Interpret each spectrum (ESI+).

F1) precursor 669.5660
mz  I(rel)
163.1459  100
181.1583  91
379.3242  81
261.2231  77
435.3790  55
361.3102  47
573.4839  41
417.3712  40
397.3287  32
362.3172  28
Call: Tentative composition C40H77O7+. Retention 552 s.

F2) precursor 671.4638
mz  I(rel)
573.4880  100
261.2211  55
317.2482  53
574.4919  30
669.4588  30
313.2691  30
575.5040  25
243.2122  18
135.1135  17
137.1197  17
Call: Probably PA 34:3, C37H67O8P, as [M+H]+. Retention 557 s.
Fragment ions: 243.2122: C18H27+; 261.2211: C18H29O+; 317.2482: C21H33O2+; 573.4880: C37H65O4+ (H3PO4 lost); 575.5040: C37H67O4+ (HO4P lost)

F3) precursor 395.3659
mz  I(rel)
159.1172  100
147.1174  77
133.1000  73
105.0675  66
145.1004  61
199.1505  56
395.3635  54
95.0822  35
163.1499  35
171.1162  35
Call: Low-mass fragments fit 159.1172 C12H15+, 147.1174 C11H15+. Formula: undetermined. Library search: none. Retention 564 s.

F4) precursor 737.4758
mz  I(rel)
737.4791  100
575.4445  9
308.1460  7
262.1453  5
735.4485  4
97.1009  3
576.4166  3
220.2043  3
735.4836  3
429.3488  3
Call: Low-mass fragments fit 97.1009 C7H13+. Formula: undetermined. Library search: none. Retention 569 s.

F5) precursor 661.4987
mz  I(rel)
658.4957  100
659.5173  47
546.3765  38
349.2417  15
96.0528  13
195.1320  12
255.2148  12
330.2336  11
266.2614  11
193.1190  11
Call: Formula: undetermined. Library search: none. Retention 570 s.

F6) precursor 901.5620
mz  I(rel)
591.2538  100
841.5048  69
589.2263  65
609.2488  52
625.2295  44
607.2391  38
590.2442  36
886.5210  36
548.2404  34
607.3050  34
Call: Formula: undetermined. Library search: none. Retention 610 s.

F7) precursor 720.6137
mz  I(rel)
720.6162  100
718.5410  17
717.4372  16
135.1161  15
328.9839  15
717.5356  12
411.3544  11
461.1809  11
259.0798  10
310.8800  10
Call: Tentative composition C44H82NO6+. Retention 661 s.

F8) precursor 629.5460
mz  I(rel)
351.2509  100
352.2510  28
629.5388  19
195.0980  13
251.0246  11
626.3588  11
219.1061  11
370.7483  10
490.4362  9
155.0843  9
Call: Tentative formulas, best first: C36H73N2O6+ (47% of fragment height). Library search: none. Retention 698 s.

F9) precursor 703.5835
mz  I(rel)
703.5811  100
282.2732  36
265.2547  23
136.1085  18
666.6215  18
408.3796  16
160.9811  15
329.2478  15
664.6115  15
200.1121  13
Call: Tentative composition C39H79N2O8+. Retention 698 s.

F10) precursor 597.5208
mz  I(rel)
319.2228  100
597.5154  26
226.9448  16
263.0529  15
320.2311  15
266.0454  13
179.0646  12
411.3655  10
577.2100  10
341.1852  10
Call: Ion C35H69N2O5+, likely [M+H]+ of C35H68N2O5; structure open. Class: Carboxylic acids and derivatives. This scan alone may not settle the call. Retention 708 s.
Ranked candidates for C35H68N2O5 [M+H]+: CCCCCCCCCCCCCC(=O)OC(CCCCCCCCCCCCC)CC(=O)NC(CCCN)C(=O)O (in silico) (13%); something else (87%)
Fragment ions: 319.2228: C15H31N2O5+; 597.5154: C35H69N2O5+ precursor

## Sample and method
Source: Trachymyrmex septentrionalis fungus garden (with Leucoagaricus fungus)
Acquired on: maXis
Sample: latitude and longitude as deposited: 34.58 N, 78.45 W; material: fungus garden; health: healthy; method: UPLC C18 reversed phase, maXis Q-TOF, ESI positive; extract: dichloromethane-methanol 2:1; setting: North Carolina (colony collection site)
Dataset: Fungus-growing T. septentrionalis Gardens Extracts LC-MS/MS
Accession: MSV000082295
